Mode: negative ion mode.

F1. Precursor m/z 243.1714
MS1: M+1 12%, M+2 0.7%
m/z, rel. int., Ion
243.1714, 100.00, precursor
130.0866, 30.59, C6H12NO2-
199.1810, 16.37, C11H23N2O- loss of CO2
129.1032, 3.81, C6H13N2O-
182.1547, 3.43, C11H20NO- loss of CH3NO2
133.8291, 2.17, 
173.1400, 1.96, 
ID: C12H23N2O3-; most likely C12H24N2O3 as [M-H]-. No structure assigned. Class: Carboxylic acids and derivatives. RT 2.1 min. Energy setting: 57.
Ranked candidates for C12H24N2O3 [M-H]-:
- Leucylleucine, CC(C)CC(N)C(=O)NC(CC(C)C)C(=O)O, p=0.30
- H-Leu-Ile-OH, CCC(C)C(NC(=O)C(N)CC(C)C)C(=O)O, p=0.13
- H-Ile-Leu-OH, CCC(C)C(N)C(=O)NC(CC(C)C)C(=O)O, p=0.05
- Isoleucylisoleucine, CCC(C)C(N)C(=O)NC(C(=O)O)C(C)CC, p=0.04
- something else, p=0.48

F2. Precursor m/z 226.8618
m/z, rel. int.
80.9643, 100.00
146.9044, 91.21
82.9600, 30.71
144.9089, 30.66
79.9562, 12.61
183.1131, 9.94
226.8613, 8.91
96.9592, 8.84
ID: Likely inorganic or metal-containing ion. The spectrum may be mixed. RT 2.1 min. Energy setting: 57.

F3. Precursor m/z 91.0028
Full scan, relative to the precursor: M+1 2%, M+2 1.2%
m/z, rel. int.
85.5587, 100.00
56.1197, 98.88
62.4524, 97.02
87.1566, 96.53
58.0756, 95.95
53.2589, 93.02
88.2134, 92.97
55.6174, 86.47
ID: Likely inorganic or metal-containing ion. This scan alone may not settle the call. RT 2.1 min. Energy setting: 57.

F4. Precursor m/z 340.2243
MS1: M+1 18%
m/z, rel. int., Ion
340.2245, 100.00, precursor
183.1490, 25.20, C10H19N2O-
130.0861, 13.89, C6H12NO2-
50.9481, 9.00, 
124.1507, 8.31, 
163.8486, 7.58, 
114.0545, 7.52, C5H8NO2-
ID: [M-H]- of C17H31N3O4; probably diprotin A, CCC(C)C(N)C(=O)N1CCCC1C(=O)NC(C(=O)O)C(C)CC or a near isomer. RT 2.1 min. Energy setting: 57.

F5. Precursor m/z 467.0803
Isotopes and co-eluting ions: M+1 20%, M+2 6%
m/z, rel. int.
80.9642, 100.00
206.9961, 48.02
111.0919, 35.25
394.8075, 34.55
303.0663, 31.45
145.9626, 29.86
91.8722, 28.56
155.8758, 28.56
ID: Likely inorganic or metal-containing ion. RT 2.1 min. Energy setting: 57.

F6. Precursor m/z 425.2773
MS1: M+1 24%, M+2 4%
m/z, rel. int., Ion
425.2772, 100.00, precursor
213.1236, 25.63, C10H17N2O3-
169.1332, 24.13, C9H17N2O-
268.7535, 7.98, 
183.9797, 7.80, 
167.1182, 7.78, C9H15N2O-
99.0762, 7.26, 
64.0654, 7.15, 
ID: C21H37N4O5-; most likely C21H38N4O5 as [M-H]-. No structure assigned. This scan alone may not settle the call. RT 2.1 min. Energy setting: 57.
Ranked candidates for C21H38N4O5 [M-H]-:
- CC(C)CC(NC(=O)C(N)C(C)C)C(=O)N1CCCC1C(=O)NC(C(=O)O)C(C)C, p=0.06
- CC(C)CC(N)C(=O)NC(C(=O)N1CCCC1C(=O)NC(C(=O)O)C(C)C)C(C)C (in silico), p=0.03
- CCC(C)C(NC(=O)C(N)C(C)C)C(=O)N1CCCC1C(=O)NC(C(=O)O)C(C)C (in silico), p=0.03
- something else, p=0.88

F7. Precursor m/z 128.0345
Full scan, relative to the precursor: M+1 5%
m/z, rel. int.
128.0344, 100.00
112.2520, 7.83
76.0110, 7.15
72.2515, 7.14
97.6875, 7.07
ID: Ion formula C5H6NO3-; adduct and structure open. This scan alone may not settle the call. RT 2.1 min. Energy setting: 57.

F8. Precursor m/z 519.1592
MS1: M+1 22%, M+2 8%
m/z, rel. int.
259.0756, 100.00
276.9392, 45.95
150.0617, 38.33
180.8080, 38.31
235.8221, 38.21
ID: Ion formula C20H31N4O8S2-; adduct and structure open. Another ion of the same compound would help confirm this. RT 2.1 min. Energy setting: 57.

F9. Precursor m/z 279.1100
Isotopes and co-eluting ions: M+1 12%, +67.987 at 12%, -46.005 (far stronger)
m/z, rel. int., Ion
233.1037, 100.00, C11H13N4O2- loss of CH2O2
153.0660, 42.77, C7H9N2O2-
187.1702, 24.50, 
126.0117, 22.99, 
ID: Tentative composition C12H15N4O4-. RT 2.1 min. Energy setting: 57.

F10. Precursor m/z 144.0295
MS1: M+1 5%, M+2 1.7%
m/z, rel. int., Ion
100.0032, 100.00, C3H2NO3- loss of C2H4O
72.0083, 53.91, C2H2NO2- loss of C3H4O2
84.0081, 23.79, C3H2NO2- loss of C2H4O2
144.0309, 18.53, 
ID: Tentative composition C5H6NO4-. RT 2.1 min. Energy setting: 57.

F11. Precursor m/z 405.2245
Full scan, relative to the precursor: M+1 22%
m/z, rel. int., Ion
130.0863, 100.00, C6H12NO2-
285.1823, 59.13, C14H25N2O4-
405.2204, 58.54, precursor
315.1915, 54.39, C15H27N2O5- loss of C3H6O3
176.0112, 27.29, 
166.1823, 24.55, 
74.9470, 24.49, 
101.0491, 24.30, 
104.0599, 23.30, 
53.0450, 22.42, 
ID: C18H33N2O8-; most likely C18H34N2O8 as [M-H]-. No structure assigned. This scan alone may not settle the call. RT 2.1 min. Energy setting: 57.

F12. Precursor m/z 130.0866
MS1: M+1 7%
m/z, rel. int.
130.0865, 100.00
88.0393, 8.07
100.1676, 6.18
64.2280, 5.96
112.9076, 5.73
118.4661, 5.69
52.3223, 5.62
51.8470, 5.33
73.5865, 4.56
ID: Ion formula C6H12NO2-; adduct and structure open. This scan alone may not settle the call. RT 2.1 min. Energy setting: 57.

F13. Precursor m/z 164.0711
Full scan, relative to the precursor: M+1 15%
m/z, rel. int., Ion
147.0444, 100.00, C9H7O2- loss of NH3
164.0710, 70.21, precursor
72.0080, 35.25, C2H2NO2- loss of C7H8
91.3649, 10.88, 
102.6884, 9.88, 
74.3434, 9.27, 
69.2719, 9.03, 
75.3206, 8.73, 
ID: Best structure, with high confidence: Phenylalanine, NC(Cc1ccccc1)C(=O)O (C9H11NO2, [M-H]-). Class: Carboxylic acids and derivatives. RT 2.1 min. Energy setting: 57.
Ranked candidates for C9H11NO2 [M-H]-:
- Phenylalanine, NC(Cc1ccccc1)C(=O)O, p=0.97
- something else, p=0.03

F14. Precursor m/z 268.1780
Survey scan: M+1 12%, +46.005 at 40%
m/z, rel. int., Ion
226.1559, 100.00, C11H20N3O2- loss of CH2N2
268.1785, 93.26, precursor
136.0345, 23.85, 
135.0307, 20.76, C5H3N4O-
111.0193, 12.20, C4H3N2O2-
251.1523, 7.34, 
154.1233, 4.70, C9H16NO-
167.0697, 4.44, 
225.1708, 4.13, C11H21N4O- loss of HNCO
92.0242, 4.06, C4H2N3-
ID: C12H22N5O2-; most likely C12H23N5O2 as [M-H]-. No structure assigned. Class: Carboxylic acids and derivatives. RT 2.1 min. Energy setting: 57.
Ranked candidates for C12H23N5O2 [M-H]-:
- cyclo(L-Leu-Arg), CC(C)CC1NC(=O)C(CCCNC(=N)N)NC1=O, p=0.31
- CCC(C)C1NC(=O)C(CCCNC(=N)N)NC1=O (in silico), p=0.04
- something else, p=0.65

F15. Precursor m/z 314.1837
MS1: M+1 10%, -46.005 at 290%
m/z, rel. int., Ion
268.1769, 100.00, C12H22N5O2- loss of CH2O2
88.0393, 73.22, C3H6NO2-
130.0870, 48.08, C6H12NO2-
308.3062, 36.78, 
131.9266, 35.61, 
229.0461, 34.64, 
ID: Tentative composition C13H24N5O4-. Another ion of the same compound would help confirm this. RT 2.1 min. Energy setting: 57.

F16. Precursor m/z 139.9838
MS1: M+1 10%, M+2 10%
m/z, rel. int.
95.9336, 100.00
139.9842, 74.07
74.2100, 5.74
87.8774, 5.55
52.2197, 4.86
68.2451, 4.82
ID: C2H6NO2S2-; most likely C2H7NO2S2 as [M-H]-. No structure assigned. This scan alone may not settle the call. RT 2.1 min. Energy setting: 57.
Ranked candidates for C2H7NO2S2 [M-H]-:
- [hydroxysulfonothioyl(methyl)amino]methane, CN(C)S(=O)(O)=S, p=0.46
- Thiotaurine, NCCS(=O)(O)=S, p=0.11
- (hydroxysulfonothioylamino)ethane, CCNS(=O)(O)=S, p=0.04
- something else, p=0.39

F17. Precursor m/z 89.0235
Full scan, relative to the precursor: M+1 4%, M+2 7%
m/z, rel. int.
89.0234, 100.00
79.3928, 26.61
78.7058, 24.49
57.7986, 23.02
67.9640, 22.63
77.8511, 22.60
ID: Ion formula C3H5O3-; adduct and structure open. This scan alone may not settle the call. Much of the strong signal is not assigned to this ion. RT 2.1 min. Energy setting: 57.

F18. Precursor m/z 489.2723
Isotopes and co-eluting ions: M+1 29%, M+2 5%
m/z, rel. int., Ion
489.2717, 100.00, precursor
227.1394, 29.37, C11H19N2O3-
183.1491, 28.64, C10H19N2O-
79.1150, 14.49, 
ID: Tentative composition C25H37N4O6-. RT 2.2 min. Energy setting: 57.
Ranked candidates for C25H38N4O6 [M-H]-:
- tyrosyl-l-valyl-l-prolyl-l-leucine, CC(C)CC(NC(=O)C1CCCN1C(=O)C(NC(=O)C(N)Cc1ccc(O)cc1)C(C)C)C(=O)O, p=0.40
- something else, p=0.60

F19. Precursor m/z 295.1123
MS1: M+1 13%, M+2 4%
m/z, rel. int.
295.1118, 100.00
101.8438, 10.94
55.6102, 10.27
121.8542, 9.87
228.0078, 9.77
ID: Tentative composition C14H19N2O3S-. This scan alone may not settle the call. RT 2.2 min. Energy setting: 57.

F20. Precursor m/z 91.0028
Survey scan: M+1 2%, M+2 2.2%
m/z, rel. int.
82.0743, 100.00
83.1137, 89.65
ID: Likely inorganic or metal-containing ion. This scan alone may not settle the call. RT 2.2 min. Energy setting: 57.

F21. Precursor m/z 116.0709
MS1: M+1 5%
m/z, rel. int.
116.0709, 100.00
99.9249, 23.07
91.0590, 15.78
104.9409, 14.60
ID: Tentative composition C5H10NO2-. RT 2.2 min. Energy setting: 57.

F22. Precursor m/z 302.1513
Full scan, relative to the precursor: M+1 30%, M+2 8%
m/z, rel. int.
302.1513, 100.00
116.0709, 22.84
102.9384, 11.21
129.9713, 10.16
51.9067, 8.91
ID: Ion formula C16H20N3O3-; adduct and structure open. This scan alone may not settle the call. RT 2.2 min. Energy setting: 57.

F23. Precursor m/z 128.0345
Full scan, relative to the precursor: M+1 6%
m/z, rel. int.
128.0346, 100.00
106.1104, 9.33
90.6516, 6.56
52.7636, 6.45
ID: Ion formula C5H6NO3-; adduct and structure open. This scan alone may not settle the call. RT 2.2 min. Energy setting: 57.

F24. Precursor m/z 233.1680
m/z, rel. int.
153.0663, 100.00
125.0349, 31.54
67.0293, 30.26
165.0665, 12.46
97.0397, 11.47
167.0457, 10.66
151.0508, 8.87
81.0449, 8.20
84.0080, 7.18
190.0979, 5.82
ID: No annotation. The spectrum may be mixed. RT 2.2 min. Energy setting: 57.

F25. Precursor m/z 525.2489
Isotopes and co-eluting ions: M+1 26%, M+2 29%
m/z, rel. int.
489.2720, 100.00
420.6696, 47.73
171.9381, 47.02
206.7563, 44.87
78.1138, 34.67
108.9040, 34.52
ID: Tentative composition C25H38ClN4O6-. Another ion of the same compound would help confirm this. Much of the strong signal is not assigned to this ion. RT 2.2 min. Energy setting: 57.

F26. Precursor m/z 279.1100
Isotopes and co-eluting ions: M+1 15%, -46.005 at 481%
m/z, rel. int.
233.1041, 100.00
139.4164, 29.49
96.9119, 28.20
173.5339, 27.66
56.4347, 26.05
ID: Ion formula C12H15N4O4-; adduct and structure open. This scan alone may not settle the call. Much of the strong signal is not assigned to this ion. RT 2.2 min. Energy setting: 57.

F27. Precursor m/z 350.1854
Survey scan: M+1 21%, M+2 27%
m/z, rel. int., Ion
314.2087, 100.00, C15H28N3O4- loss of HCl
130.0862, 36.13, C6H12NO2-
88.0394, 21.22, C3H6NO2-
322.3844, 18.16, 
ID: C15H29ClN3O4-; most likely C15H29N3O4 as [M+Cl]-. No structure assigned. RT 2.2 min. Energy setting: 57.
Ranked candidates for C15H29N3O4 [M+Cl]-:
- Leu-Leu-Ala, CC(C)CC(N)C(=O)NC(CC(C)C)C(=O)NC(C)C(=O)O, p=0.10
- Ile-Ile-Ala, CCC(C)C(N)C(=O)NC(C(=O)NC(C)C(=O)O)C(C)CC, p=0.08
- Leu-Ile-Ala, CCC(C)C(NC(=O)C(N)CC(C)C)C(=O)NC(C)C(=O)O, p=0.05
- Ile-Leu-Ala, CCC(C)C(N)C(=O)NC(CC(C)C)C(=O)NC(C)C(=O)O, p=0.04
- Ile-Ala-Leu, CCC(C)C(N)C(=O)NC(C)C(=O)NC(CC(C)C)C(=O)O, p=0.04
- something else, p=0.69

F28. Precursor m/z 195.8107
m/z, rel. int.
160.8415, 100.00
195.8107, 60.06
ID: Likely inorganic or metal-containing ion. RT 2.2 min. Energy setting: 57.

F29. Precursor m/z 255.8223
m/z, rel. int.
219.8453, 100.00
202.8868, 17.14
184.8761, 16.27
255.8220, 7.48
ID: Likely inorganic or metal-containing ion. RT 2.2 min. Energy setting: 57.

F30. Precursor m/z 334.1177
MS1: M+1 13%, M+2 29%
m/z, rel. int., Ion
298.1410, 100.00, C13H20N3O5- loss of HCl
74.0239, 9.92, C2H4NO2-
141.0662, 9.56, C6H9N2O2-
223.1085, 7.00, 
116.0708, 6.59, C5H10NO2-
82.0289, 6.32, C4H4NO-
254.1515, 5.93, C12H20N3O3- loss of CHClO2
143.1180, 5.54, C7H15N2O-
130.0864, 5.47, C6H12NO2-
153.1027, 4.80, C8H13N2O-
ID: C13H21ClN3O5-; most likely C13H21N3O5 as [M+Cl]-. No structure assigned. RT 2.2 min. Energy setting: 57.
Ranked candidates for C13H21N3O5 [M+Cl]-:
- CC(C)CC(NC(=O)C1CCC(=O)N1)C(=O)NCC(=O)O (in silico), p=0.14
- CCC(C)C(NC(=O)C1CCC(=O)N1)C(=O)NCC(=O)O (in silico), p=0.05
- something else, p=0.81

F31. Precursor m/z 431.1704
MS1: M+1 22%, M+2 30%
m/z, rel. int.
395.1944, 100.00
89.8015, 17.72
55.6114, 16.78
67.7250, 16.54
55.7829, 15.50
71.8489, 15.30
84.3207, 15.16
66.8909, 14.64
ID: Ion formula C18H28ClN4O6-; adduct and structure open. Another ion of the same compound would help confirm this. Much of the strong signal is not assigned to this ion. RT 2.2 min. Energy setting: 57.

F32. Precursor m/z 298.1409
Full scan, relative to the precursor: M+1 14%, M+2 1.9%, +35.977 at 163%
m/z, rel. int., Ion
298.1409, 100.00, precursor
254.1511, 15.01, C12H20N3O3- loss of CO2
74.0238, 12.71, C2H4NO2-
223.1087, 11.94, C11H15N2O3- loss of C2H5NO2
116.0709, 11.69, C5H10NO2-
130.0866, 10.06, C6H12NO2-
143.1182, 9.44, C7H15N2O-
141.0661, 8.60, C6H9N2O2-
82.0290, 7.41, C4H4NO-
167.0456, 7.39, C7H7N2O3-
ID: C13H20N3O5-; most likely C13H21N3O5 as [M-H]-. No structure assigned. RT 2.2 min. Energy setting: 57.

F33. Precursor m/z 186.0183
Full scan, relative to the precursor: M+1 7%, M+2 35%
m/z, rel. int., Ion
150.0414, 100.00, C5H4N5O- loss of HCl
133.0148, 37.52, 
66.0088, 14.27, 
142.0870, 5.17, 
ID: [M+Cl]- of C5H5N5O, probably guanine, Nc1nc(O)c2[nH]cnc2n1. RT 2.2 min. Energy setting: 57.
Ranked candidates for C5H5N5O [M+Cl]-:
- guanine, Nc1nc(O)c2[nH]cnc2n1, p=0.86
- something else, p=0.14

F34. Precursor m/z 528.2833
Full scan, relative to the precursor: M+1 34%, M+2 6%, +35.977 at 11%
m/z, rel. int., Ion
528.2828, 100.00, precursor
227.1401, 19.51, C11H19N2O3-
113.0710, 7.53, C5H9N2O-
130.0870, 6.43, C6H12NO2-
73.0394, 6.10, C2H5N2O-
183.1495, 5.98, C10H19N2O-
ID: [M-H]- of C27H39N5O6; a weak lead is CCC(C)C(NC(=O)C1CCCN1C(=O)C(Cc1ccccc1)NC(=O)C1CCCN1C(=O)CN)C(=O)O or something close to it. Class: Polypeptides. This scan alone may not settle the call. RT 2.2 min. Energy setting: 57.
Ranked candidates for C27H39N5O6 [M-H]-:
- CC(C)CC(NC(=O)C1CCCN1C(=O)C(Cc1ccccc1)NC(=O)C1CCCN1C(=O)CN)C(=O)O, p=0.15
- CCC(C)C(NC(=O)C1CCCN1C(=O)C(Cc1ccccc1)NC(=O)C1CCCN1C(=O)CN)C(=O)O, p=0.08
- something else, p=0.77

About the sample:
Instrument: Thermo Q Exactive HF hybrid Orbitrap
Sample: dose: 20 µM; medium: Brain Heart Infusion; material: bacterial growth medium; run type: medium control; treatment: Vesamicolhydrochloride; sample source: bacterial growth media
Project: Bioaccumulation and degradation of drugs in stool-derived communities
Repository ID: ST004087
